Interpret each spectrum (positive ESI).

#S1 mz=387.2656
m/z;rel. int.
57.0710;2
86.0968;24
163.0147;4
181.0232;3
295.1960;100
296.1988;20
Formula candidates: C23H35N2O3+ (83% of fragment height). Retention 17.8 min.

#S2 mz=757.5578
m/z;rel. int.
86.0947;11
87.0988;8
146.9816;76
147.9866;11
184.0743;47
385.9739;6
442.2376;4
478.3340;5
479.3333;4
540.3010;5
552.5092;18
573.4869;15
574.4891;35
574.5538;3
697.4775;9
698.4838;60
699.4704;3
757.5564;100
Losses from the precursor: C3H9N to 698.4838. Retention 17.9 min.

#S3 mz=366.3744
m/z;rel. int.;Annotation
57.0708;89;C4H9+
69.0698;49;C5H9+
71.0854;100;C5H11+
81.0721;43;
83.0851;55;C6H11+
86.0954;52;C5H12N+
88.0758;35;C4H10NO+
93.0668;38;
95.0868;34;C7H11+
97.1020;45;C7H13+
109.1014;42;C8H13+
135.1147;51;
137.1315;44;C10H17+
234.9762;41;
284.9241;34;
303.1318;43;
321.2124;48;
366.3703;50;C24H48NO+ precursor
A weak lead: FA 24:1 amide, C24H47NO, [M+H]+. Estimated probability 0.58. Retention 18.0 min.

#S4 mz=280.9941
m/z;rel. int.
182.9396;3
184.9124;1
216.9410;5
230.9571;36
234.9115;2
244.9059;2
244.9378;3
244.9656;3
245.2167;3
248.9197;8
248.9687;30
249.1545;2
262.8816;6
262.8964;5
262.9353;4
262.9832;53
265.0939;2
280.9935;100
Reads as inorganic or metal-containing ion. This scan alone may not settle the call. Estimated probability 0.78. Retention 19.5 min.

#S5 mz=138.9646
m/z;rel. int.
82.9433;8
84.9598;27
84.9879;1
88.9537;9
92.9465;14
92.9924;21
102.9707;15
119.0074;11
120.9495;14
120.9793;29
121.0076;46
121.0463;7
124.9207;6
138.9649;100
Reads as inorganic or metal-containing ion. Estimated probability 0.80. Retention 20.0 min.

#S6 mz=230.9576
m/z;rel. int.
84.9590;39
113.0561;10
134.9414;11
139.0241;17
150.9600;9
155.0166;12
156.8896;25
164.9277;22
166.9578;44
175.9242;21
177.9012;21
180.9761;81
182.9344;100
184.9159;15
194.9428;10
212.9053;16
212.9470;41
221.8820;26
Losses from the precursor: H2O to 212.9470, C2H6O to 184.9159. Retention 22.6 min.

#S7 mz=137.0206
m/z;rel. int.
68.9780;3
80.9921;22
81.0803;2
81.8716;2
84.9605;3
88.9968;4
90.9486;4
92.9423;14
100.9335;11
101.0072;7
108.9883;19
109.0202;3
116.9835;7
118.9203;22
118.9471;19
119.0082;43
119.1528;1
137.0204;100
Reads as inorganic or metal-containing ion. This scan alone may not settle the call. Estimated probability 0.76. Retention 23.3 min.

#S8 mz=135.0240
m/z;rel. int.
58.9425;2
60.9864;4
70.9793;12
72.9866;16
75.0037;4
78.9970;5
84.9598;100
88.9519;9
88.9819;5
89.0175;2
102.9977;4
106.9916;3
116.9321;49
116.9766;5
Reads as inorganic or metal-containing ion. Estimated probability 0.80. Retention 24.1 min.

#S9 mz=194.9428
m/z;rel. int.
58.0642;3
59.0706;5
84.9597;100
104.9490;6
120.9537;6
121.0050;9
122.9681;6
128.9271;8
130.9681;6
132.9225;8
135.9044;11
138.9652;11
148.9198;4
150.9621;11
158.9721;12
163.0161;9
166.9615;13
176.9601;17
Reads as inorganic or metal-containing ion. Estimated probability 0.80. Retention 24.9 min.

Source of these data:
Organism: Mus musculus
Instrument: 6545 Q-TOF LC/MS
Extract: chloroform-methanol-water (1:3:1)
Material: bronchoalveolar lavage fluid
Treatment: LPS-induced ARDS, no EV
Latitude and longitude as deposited: 40.00 N, 83.02 W
Health: ARDS model
Data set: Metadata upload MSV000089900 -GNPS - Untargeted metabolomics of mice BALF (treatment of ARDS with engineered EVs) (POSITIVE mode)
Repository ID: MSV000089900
